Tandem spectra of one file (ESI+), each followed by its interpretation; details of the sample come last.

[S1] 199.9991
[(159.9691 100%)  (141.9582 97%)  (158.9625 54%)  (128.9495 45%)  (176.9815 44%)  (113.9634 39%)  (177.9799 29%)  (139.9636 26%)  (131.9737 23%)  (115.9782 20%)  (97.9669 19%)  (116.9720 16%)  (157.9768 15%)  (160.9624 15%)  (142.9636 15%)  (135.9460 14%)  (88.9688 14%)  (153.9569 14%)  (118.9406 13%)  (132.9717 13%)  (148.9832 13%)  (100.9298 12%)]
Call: Likely inorganic or metal-containing ion. Estimated probability 0.80. It comes off at 900 s.

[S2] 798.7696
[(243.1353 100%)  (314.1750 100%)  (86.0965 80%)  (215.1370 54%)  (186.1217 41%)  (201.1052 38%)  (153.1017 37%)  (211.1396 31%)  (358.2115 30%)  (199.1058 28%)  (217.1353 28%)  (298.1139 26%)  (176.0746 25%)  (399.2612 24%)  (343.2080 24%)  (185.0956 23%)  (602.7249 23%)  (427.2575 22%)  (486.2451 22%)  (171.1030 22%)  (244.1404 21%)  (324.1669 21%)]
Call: Small ions: 153.1017 C8H13N2O+, 86.0965 C5H12N+. Possible markers: 86.0965 (leucine or isoleucine immonium). It comes off at 257 s.

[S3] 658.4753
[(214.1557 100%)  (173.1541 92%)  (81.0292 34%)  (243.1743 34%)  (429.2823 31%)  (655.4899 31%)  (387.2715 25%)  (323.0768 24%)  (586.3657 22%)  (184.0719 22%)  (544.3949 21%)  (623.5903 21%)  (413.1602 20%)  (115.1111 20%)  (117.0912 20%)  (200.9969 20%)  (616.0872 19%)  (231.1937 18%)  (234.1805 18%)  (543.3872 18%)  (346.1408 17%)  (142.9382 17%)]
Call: Small ions: 117.0912 C6H13O2+, 115.1111 C7H15O+. It comes off at 758 s.

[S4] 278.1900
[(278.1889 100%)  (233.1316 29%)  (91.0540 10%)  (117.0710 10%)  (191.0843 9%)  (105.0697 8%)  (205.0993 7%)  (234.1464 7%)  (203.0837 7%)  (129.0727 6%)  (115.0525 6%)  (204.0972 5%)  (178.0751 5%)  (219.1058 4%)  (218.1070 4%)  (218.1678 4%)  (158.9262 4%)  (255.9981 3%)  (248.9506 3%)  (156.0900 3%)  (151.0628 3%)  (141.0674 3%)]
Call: Composition C20H24N+; not identified further. It comes off at 264 s.

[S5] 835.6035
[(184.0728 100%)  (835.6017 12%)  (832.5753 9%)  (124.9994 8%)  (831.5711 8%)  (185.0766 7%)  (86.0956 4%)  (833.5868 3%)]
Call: Probably PC 40:6, C48H84NO8P, as [M+H]+. What was isolated is the M+1 isotope of that ion. Estimated probability 0.83. It comes off at 634 s.

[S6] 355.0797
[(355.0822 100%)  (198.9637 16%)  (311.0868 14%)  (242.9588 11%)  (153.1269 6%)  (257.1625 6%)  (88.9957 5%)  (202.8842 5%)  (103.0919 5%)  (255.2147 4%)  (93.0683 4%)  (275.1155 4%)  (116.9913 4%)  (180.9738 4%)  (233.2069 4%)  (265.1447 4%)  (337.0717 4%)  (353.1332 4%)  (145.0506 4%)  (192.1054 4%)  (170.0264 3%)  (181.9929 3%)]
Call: Small ions: 153.1269 C10H17O+, 145.0506 C7H5N4+. It comes off at 256 s.

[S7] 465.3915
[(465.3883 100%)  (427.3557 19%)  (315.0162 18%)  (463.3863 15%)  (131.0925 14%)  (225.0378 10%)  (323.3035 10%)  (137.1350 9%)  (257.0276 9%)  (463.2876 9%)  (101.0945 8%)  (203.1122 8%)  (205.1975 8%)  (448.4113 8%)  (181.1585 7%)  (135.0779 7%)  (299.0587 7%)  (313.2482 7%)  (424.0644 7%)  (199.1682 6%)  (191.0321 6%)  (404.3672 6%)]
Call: Ion formula probably C27H54NaO4+. Another ion of the same compound would help confirm this. It comes off at 658 s.

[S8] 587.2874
[(343.1663 100%)(C22H21N3O+•)  (587.2879 35%)(C33H39N4O6+ precursor)  (344.1692 33%)  (180.1016 8%)(C10H14NO2+)  (466.2487 4%)(C30H32N3O2+ loss of C3H7NO4)  (465.2287 4%)(C29H29N4O2+ loss of C4H10O4)  (283.1404 4%)(C12H19N4O4+)  (239.1205 4%)  (464.2130 4%)  (165.0698 4%)  (345.1524 4%)  (585.2432 3%)  (285.1585 3%)  (241.9581 3%)  (269.1306 3%)  (451.0144 3%)  (476.9589 3%)  (202.9397 3%)  (295.1420 3%)]
Call: Ion formula probably C33H39N4O6+. This spectrum alone may not be enough to confirm it. Estimated probability 0.68. It comes off at 225 s.
Ranked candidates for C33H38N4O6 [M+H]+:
  C=CC1=C(C)C(Cc2[nH]c(C=c3[nH]c(=CC4=NC(=O)C(C)C4=CC)c(C)c3CCC(=O)O)c(CCC(=O)O)c2C)NC1=O: 28%
  not listed: 72%

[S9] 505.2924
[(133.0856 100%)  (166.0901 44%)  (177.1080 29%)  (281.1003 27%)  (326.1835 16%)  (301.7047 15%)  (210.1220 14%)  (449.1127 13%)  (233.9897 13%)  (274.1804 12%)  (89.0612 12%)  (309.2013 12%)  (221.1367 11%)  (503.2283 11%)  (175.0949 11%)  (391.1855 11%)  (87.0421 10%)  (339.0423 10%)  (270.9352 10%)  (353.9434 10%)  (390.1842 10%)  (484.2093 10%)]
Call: Small ions: 133.0856 C6H13O3+. Possible markers: 133.0856 (polyethylene glycol unit). It comes off at 212 s.

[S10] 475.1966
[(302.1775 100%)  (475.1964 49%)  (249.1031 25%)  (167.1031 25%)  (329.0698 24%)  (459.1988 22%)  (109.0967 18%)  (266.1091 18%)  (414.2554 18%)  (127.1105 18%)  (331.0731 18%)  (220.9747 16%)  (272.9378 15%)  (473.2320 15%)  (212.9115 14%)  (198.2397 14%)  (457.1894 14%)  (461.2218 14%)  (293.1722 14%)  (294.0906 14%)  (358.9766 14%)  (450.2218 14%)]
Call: Unknown. It comes off at 248 s.

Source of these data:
Species: Homo sapiens
Mass spectrometer: maXis 4G
Preparation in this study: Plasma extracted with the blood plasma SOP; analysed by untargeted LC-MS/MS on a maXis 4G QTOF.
Material: blood plasma
Clinical group: liver cirrhosis
Title: Nobel twin study blood plasma
